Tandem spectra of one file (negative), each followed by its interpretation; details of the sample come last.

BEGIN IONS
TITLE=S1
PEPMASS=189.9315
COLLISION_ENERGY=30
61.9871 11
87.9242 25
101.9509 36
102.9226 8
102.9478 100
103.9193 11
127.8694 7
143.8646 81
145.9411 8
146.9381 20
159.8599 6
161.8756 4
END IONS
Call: Reads as inorganic or metal-containing ion. The spectrum may be mixed. It comes off at 1062 s.

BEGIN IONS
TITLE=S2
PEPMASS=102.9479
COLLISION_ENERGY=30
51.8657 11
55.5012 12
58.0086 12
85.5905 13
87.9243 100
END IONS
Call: Reads as inorganic or metal-containing ion. It comes off at 1062 s.

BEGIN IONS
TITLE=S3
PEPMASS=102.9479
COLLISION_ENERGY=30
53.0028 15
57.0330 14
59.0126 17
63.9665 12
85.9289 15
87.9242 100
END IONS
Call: Reads as inorganic or metal-containing ion. This scan alone may not settle the call. It comes off at 1070 s.

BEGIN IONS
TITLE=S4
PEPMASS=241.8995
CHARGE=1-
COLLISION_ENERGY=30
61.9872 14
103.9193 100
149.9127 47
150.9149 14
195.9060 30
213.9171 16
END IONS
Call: Reads as inorganic or metal-containing ion. It comes off at 1069 s.

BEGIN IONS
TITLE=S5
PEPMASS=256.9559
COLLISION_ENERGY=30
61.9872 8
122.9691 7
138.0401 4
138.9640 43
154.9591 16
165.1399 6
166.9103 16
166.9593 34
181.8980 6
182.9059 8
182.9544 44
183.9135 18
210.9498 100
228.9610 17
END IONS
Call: Reads as inorganic or metal-containing ion. It comes off at 1065 s.

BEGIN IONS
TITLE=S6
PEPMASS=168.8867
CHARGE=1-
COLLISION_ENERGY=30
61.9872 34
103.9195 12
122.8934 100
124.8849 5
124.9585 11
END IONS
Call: Reads as inorganic or metal-containing ion. It comes off at 1062 s.

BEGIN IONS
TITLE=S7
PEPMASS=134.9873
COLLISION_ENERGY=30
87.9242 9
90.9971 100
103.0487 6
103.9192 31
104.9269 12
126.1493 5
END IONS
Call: Ion formula probably C2H3N2O3S-. This scan alone may not settle the call. It comes off at 1064 s.

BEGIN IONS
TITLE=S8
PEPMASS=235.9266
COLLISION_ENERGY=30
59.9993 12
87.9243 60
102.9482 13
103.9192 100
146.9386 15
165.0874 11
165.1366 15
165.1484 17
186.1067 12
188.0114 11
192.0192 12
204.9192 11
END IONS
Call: Reads as inorganic or metal-containing ion. It comes off at 1066 s.

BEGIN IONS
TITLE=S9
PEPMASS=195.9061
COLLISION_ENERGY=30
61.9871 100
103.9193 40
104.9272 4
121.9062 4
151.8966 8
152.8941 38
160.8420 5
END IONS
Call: Reads as inorganic or metal-containing ion. The spectrum may be mixed. It comes off at 1070 s.

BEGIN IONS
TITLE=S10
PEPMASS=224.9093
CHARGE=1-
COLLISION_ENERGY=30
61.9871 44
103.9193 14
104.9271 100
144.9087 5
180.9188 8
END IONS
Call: Reads as inorganic or metal-containing ion. It comes off at 1061 s.

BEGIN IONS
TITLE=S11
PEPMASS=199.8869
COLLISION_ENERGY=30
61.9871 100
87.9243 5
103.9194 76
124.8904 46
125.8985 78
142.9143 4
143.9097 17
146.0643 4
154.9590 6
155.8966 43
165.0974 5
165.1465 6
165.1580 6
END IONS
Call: Reads as inorganic or metal-containing ion. The spectrum may be mixed. It comes off at 1058 s.

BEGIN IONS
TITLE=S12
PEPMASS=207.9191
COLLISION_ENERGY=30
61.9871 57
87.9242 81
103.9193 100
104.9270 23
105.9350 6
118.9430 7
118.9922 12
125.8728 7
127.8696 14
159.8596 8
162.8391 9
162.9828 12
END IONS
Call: Reads as inorganic or metal-containing ion. The spectrum may be mixed. It comes off at 1060 s.

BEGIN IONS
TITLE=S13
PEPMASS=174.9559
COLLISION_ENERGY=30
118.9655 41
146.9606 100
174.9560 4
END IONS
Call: Reads as inorganic or metal-containing ion. It comes off at 1059 s.

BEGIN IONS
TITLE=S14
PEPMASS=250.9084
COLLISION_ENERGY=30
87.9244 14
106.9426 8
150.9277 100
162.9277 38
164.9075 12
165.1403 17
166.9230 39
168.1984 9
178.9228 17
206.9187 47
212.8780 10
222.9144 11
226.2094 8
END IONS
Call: Reads as inorganic or metal-containing ion. It comes off at 1062 s.

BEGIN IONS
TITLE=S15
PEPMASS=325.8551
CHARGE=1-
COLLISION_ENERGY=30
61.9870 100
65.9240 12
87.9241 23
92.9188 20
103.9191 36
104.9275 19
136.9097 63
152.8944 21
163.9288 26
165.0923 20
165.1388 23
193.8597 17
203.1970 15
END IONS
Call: Reads as inorganic or metal-containing ion. It comes off at 1065 s.

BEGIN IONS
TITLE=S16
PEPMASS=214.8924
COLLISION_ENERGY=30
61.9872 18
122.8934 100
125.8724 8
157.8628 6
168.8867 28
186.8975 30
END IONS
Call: Reads as inorganic or metal-containing ion. The spectrum may be mixed. It comes off at 1063 s.

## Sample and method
Acquired on: Thermo Q Exactive Orbitrap
Run type: pooled QC
Method: negative mode, reversed phase
This injection: material: Cultured cells; chromatography: Reversed phase; Acquity UPLC HSS T3 (150 x 2.1mm,1.8um)
Project: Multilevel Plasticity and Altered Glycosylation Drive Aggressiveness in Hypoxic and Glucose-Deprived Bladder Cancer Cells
